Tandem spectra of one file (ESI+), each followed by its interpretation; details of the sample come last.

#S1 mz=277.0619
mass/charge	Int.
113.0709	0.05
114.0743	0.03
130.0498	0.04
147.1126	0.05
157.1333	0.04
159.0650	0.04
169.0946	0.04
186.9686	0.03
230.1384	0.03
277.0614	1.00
Low-mass fragments fit 130.0498 C5H8NO3+, 113.0709 C5H9N2O+. It comes off at 0.3 min.

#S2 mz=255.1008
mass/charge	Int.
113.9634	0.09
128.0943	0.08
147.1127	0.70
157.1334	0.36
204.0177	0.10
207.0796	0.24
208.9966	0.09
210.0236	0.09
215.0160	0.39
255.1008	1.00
Low-mass fragments fit 157.1334 C8H17N2O+, 147.1127 C6H15N2O2+. It comes off at 0.4 min.

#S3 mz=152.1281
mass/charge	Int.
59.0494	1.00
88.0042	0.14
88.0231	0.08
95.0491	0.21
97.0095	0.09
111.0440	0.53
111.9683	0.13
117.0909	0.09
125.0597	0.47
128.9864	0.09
Ion C6H18NO3+, likely [M+NH4]+ of C6H14O3; structure open. Some main peaks are unassigned, so the spectrum may be mixed. It comes off at 0.6 min.

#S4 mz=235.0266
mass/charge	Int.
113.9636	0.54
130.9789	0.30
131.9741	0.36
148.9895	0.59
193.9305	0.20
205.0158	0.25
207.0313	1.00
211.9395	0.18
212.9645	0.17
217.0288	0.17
Reads as iron adduct ion (FeC7H15O5+). (p = 0.92). It comes off at 0.6 min.

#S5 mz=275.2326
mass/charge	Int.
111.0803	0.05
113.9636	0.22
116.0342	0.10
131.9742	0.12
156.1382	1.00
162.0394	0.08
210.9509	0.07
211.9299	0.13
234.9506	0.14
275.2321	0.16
Ion formula probably C14H31N2O3+. (p = 0.68). It comes off at 1.4 min.
Assigned peaks: 111.0803: C7H11O+ loss of C7H20N2O2 | 116.0342: C4H6NO3+ loss of C10H25N | 156.1382: C9H18NO+ loss of C5H13NO2 | 275.2321: C14H31N2O3+ (precursor)

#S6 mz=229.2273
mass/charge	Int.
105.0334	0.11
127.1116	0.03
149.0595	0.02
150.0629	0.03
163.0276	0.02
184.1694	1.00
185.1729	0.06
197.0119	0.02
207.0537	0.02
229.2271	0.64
[M+H]+ of C13H28N2O, probably N-[3-(dimethylamino)propyl]octanamide, CCCCCCCC(=O)NCCCN(C)C. (p = 0.72). It comes off at 3.6 min.
Candidates for C13H28N2O [M+H]+, with the chance of each: N-[3-(dimethylamino)propyl]octanamide, CCCCCCCC(=O)NCCCN(C)C: 0.72 | not listed: 0.28
Assigned peaks: 184.1694: C11H22NO+ loss of C2H7N | 229.2271: C13H29N2O+ (precursor)

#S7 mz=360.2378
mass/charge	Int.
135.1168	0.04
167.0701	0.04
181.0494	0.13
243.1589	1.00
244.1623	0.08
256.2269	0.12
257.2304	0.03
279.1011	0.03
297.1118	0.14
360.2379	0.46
Ion formula probably C18H34NO6+. This ion alone may not settle the call. (p = 0.51). It comes off at 3.7 min.
Assigned peaks: 135.1168: C10H15+ | 181.0494: C9H9O4+ loss of C9H25NO2 | 243.1589: C13H23O4+ loss of C5H11NO2 | 256.2269: C15H30NO2+ loss of C3H4O4 | 360.2379: C18H34NO6+ (precursor)

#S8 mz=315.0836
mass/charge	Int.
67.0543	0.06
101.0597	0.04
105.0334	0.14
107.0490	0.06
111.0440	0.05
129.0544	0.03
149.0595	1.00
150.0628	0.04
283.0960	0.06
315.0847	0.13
Ion formula probably C15H16NaO6+. (p = 0.59). It comes off at 4.2 min.
Assigned peaks: 67.0543: C5H7+ | 101.0597: C5H9O2+ | 105.0334: C7H5O+ | 107.0490: C7H7O+ | 111.0440: C6H7O2+ | 149.0595: C9H9O2+ loss of C6H7NaO4 | 315.0847: C15H16NaO6+ (precursor)

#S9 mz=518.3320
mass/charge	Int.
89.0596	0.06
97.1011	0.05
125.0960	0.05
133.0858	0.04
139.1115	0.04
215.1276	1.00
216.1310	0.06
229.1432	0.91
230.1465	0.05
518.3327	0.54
Tentative formulas, best first: C26H48NO9+, score 0.77. Under C26H48NO9+: main product ions: 229.1432 C12H21O4+, 215.1276 C11H19O4+, 125.0960 C8H13O+, 97.1011 C7H13+, 89.0596 C4H9O2+. It comes off at 4.3 min.

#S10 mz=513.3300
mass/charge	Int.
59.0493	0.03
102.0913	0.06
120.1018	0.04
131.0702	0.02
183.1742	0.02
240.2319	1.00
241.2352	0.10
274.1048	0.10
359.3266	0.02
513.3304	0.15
Low-mass fragments fit 102.0913 C5H12NO+. Tentative formulas, best first: C28H46N2NaO5+, score 0.11. It comes off at 4.9 min.

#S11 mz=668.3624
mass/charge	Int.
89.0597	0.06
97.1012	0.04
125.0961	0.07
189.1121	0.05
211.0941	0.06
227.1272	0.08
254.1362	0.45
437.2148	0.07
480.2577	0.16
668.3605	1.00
Ion C32H55NNaO12+, likely [M+Na]+ of C32H55NO12; structure open. This ion alone may not settle the call. (p = 0.87). It comes off at 5.3 min.
Assigned peaks: 89.0597: C4H9O2+ | 97.1012: C7H13+ | 125.0961: C8H13O+ | 189.1121: C9H17O4+ | 211.0941: C9H16NaO4+ | 227.1272: C12H19O4+ | 254.1362: C11H21NNaO4+ | 437.2148: C21H34NaO8+ | 668.3605: C32H55NNaO12+ (precursor)

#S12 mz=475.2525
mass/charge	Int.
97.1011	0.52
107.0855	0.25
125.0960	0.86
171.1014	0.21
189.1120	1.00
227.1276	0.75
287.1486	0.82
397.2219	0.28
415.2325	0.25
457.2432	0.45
Ion formula probably C22H36N4NaO6+. The call may need more than this one scan. (p = 0.72). It comes off at 5.4 min.
Assigned peaks: 97.1011: C7H13+ | 107.0855: C8H11+ | 125.0960: C8H13O+ | 171.1014: C9H15O3+ | 189.1120: C9H17O4+ | 227.1276: C12H19O4+ | 457.2432: C22H34N4NaO5+ loss of H2O

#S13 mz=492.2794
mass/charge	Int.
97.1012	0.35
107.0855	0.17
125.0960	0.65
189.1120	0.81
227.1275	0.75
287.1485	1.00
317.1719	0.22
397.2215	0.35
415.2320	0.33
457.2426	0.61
Losses from the precursor: H2O + NH3 to 457.2426. Tentative formulas, best first: C23H42NO10+, score 0.84. The first would be C23H38O10 as [M+NH4]+. Under C23H42NO10+: fragments: 457.2426 C23H37O9+, 415.2320 C21H35O8+, 397.2215 C21H33O7+, 287.1485 C14H23O6+, 227.1275 C12H19O4+, 189.1120 C9H17O4+, 125.0960 C8H13O+, 107.0855 C8H11+, 97.1012 C7H13+. It comes off at 5.4 min.

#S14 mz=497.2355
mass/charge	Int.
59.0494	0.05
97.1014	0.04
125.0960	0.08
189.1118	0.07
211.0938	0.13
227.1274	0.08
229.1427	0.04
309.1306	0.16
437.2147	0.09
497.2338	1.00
Losses from the precursor: C2H4O2 to 437.2147. Low-mass fragments fit 125.0960 C8H13O+, 97.1014 C7H13+, 59.0494 C3H7O+. Tentative formulas, best first: C23H38NaO10+, score 0.15. It comes off at 5.4 min.

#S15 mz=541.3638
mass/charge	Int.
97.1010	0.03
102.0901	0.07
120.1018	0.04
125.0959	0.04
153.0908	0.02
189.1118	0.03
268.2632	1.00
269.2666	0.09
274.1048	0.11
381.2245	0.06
Ion formula probably C32H49N2O5+. (p = 0.66). It comes off at 5.4 min.
Assigned peaks: 125.0959: C8H13O+ | 268.2632: C17H34NO+

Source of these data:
Source given for the study: built environment
Acquired on: Q Exactive
Setting: research building
Method: C18 positive ESI Q Exactive Plus
Material: metal surface swab
Surface location: door_handle_lab
Extract: 50% ethanol
Dataset: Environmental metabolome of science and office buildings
